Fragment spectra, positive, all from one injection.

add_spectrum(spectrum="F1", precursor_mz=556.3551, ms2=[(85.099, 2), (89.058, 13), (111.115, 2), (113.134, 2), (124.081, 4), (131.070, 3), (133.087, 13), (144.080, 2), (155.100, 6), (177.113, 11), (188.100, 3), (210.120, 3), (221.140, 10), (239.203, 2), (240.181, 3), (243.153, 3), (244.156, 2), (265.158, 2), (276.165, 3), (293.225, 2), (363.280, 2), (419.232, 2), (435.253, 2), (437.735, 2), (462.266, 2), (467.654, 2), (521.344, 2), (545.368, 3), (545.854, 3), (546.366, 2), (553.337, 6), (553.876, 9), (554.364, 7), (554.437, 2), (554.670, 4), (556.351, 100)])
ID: Fragments with one fitting formula: 144.080 C10H10N+, 131.070 C6H11O3+. Elutes at 6.0 min.

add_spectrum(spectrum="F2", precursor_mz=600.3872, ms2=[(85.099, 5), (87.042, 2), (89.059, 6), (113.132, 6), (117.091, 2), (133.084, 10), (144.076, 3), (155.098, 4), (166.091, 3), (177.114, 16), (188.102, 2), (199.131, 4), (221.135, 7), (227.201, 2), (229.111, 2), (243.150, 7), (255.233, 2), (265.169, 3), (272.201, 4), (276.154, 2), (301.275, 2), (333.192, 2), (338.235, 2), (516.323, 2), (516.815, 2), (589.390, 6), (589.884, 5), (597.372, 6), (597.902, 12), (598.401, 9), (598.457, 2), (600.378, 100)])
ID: Fragments with one fitting formula: 144.076 C5H10N3O2+, 117.091 C6H13O2+, 113.132 C8H17+, 89.059 C4H9O2+. Often a marker: 89.059 (polyethylene glycol unit); isomers are possible. Elutes at 6.0 min.

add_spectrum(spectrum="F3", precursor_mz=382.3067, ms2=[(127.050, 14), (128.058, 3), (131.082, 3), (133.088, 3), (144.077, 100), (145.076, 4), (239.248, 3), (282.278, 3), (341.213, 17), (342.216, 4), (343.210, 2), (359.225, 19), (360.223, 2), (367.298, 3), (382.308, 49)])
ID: Tentative composition C21H40N3O3+. A better scan would help confirm this. Confidence 0.79. Elutes at 6.0 min.
Annotated peaks: 127.050 = C5H7N2O2+; 144.077 = C5H10N3O2+; 382.308 = precursor

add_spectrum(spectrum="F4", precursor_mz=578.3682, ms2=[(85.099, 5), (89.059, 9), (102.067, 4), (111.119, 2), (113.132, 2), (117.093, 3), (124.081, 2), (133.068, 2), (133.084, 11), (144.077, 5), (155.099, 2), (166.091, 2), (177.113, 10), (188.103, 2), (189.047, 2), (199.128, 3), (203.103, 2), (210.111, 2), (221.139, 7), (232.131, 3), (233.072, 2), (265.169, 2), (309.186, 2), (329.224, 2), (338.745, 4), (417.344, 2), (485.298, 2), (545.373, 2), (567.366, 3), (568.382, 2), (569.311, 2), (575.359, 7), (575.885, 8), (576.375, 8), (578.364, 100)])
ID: Fragments with one fitting formula: 113.132 C8H17+, 89.059 C4H9O2+. Often a marker: 89.059 (polyethylene glycol unit); isomers are possible. Elutes at 6.0 min.

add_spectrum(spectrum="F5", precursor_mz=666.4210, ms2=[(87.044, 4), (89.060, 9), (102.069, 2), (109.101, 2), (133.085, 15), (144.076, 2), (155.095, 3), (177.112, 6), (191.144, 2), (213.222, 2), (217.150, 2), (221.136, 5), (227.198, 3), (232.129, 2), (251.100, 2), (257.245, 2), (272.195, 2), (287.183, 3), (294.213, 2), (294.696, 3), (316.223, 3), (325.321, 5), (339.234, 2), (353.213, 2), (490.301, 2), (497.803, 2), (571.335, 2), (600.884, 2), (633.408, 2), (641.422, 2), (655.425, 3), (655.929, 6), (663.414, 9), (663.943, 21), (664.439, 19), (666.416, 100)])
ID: Fragments with one fitting formula: 109.101 C8H13+, 89.060 C4H9O2+, 87.044 C4H7O2+. Often a marker: 89.060 (polyethylene glycol unit); isomers are possible. Elutes at 6.0 min.

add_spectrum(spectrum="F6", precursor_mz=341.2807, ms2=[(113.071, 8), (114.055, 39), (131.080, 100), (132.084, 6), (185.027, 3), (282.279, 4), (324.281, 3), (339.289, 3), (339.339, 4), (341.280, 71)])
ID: Likely formula C19H36N2O3 ([M+H]+, ion C19H37N2O3+). A better scan would help confirm this. Confidence 0.75. Elutes at 6.0 min.
Annotated peaks: 113.071 = C5H9N2O+; 114.055 = C5H8NO2+; 131.080 = C5H11N2O2+; 282.279 = C18H36NO+ loss of CHNO2; 341.280 = precursor

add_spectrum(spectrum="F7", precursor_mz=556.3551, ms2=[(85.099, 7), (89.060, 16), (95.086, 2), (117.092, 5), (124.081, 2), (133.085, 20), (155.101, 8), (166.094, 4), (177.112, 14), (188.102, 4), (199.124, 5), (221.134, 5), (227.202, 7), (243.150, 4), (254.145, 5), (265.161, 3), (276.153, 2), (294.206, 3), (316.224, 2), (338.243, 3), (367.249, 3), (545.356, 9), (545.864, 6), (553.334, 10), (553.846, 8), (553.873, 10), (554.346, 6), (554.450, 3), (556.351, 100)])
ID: Fragments with one fitting formula: 133.085 C6H13O3+, 95.086 C7H11+, 89.060 C4H9O2+. Often a marker: 133.085 (polyethylene glycol unit), 89.060 (polyethylene glycol unit); isomers are possible. Elutes at 6.0 min.

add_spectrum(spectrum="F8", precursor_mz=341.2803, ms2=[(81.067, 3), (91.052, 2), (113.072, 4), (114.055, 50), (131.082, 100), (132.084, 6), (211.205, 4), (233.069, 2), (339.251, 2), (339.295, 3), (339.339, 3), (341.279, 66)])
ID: Likely formula C19H36N2O3 ([M+H]+, ion C19H37N2O3+). A better scan would help confirm this. Confidence 0.75. Elutes at 6.0 min.
Annotated peaks: 114.055 = C5H8NO2+; 131.082 = C5H11N2O2+; 341.279 = precursor
